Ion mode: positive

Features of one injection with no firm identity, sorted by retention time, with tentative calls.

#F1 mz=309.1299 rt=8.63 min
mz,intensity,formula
95.085,21,C7H11+
97.065,19,C6H9O+
107.085,21,C8H11+
109.064,17,C7H9O+
109.101,16,C8H13+
113.096,24,C7H13O+
119.085,14,C9H11+
121.101,18,
147.116,16,C11H15+
155.106,54,C9H15O2+
273.184,19,
291.158,14,
291.194,23,
309.130,100,C14H22NaO6+ precursor
Interpretation: Best ion formula, uncertain: C14H22NaO6+. Another ion of the same compound would help confirm this.

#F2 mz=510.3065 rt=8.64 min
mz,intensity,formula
93.070,37,C7H9+
95.085,26,C7H11+
105.069,23,C8H9+
107.085,34,C8H11+
119.085,22,C9H11+
121.064,58,C8H9O+
133.101,23,
135.080,35,C9H11O+
153.090,21,C9H13O2+
438.263,28,C27H36NO4+
456.274,40,C27H38NO5+
474.284,81,C27H40NO6+
492.295,100,C27H42NO7+
510.307,46,C27H44NO8+ precursor
Interpretation: Ion C27H44NO8+, likely [M+H]+ of C27H43NO8; structure open.

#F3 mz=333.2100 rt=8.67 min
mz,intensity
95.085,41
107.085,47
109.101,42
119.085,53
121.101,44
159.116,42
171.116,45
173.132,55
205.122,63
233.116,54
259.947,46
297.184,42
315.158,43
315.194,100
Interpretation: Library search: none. No formula scored well. Small ions: 173.132 C13H17+, 171.116 C13H15+, 159.116 C12H15+, 119.085 C9H11+, 109.101 C8H13+, 107.085 C8H11+, 95.085 C7H11+.

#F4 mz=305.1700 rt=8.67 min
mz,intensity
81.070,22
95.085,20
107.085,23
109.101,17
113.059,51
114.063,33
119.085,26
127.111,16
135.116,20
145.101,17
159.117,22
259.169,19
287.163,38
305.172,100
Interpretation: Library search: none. No formula scored well. Small ions: 135.116 C10H15+, 127.111 C8H15O+, 119.085 C9H11+, 113.059 C6H9O2+, 109.101 C8H13+, 107.085 C8H11+, 95.085 C7H11+, 81.070 C6H9+.

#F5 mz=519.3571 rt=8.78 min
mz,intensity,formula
214.158,19,C15H20N+
228.174,2,
229.182,12,C16H23N+•
256.205,9,C18H26N+
324.267,4,C23H34N+
475.367,100,C32H47N2O+
519.357,51,C33H47N2O3+ precursor
Interpretation: Ion C33H47N2O3+, likely [M+H]+ of C33H46N2O3; structure open.

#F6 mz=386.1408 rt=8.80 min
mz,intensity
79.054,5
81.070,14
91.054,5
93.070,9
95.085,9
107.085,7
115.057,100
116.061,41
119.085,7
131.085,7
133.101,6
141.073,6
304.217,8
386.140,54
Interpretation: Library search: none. No formula scored well. Small ions: 131.085 C10H11+, 119.085 C9H11+, 107.085 C8H11+, 95.085 C7H11+, 93.070 C7H9+, 91.054 C7H7+, 81.070 C6H9+, 79.054 C6H7+.

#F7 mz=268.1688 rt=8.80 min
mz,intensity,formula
145.088,6,
148.112,8,C10H14N+
158.096,9,C11H12N+
159.104,12,C11H13N+•
174.127,79,C12H16N+
187.148,4,C14H19+
191.142,5,C13H19O+
205.158,5,
215.144,4,
222.112,4,
233.153,12,
250.107,6,
251.164,9,
268.169,100,C18H22NO+ precursor
Interpretation: Best ion formula, uncertain: C18H22NO+.

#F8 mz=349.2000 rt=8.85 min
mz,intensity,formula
81.070,18,C6H9+
95.085,18,C7H11+
107.085,22,C8H11+
109.101,22,C8H13+
119.085,23,C9H11+
133.101,22,
145.101,19,
157.101,18,C12H13+
159.116,18,C12H15+
285.184,23,C19H25O2+
313.178,27,C20H25O3+
331.189,39,C20H27O4+
332.193,37,
349.198,100,C20H29O5+ precursor
Interpretation: Ion C20H29O5+, likely [M+H]+ of C20H28O5; structure open.
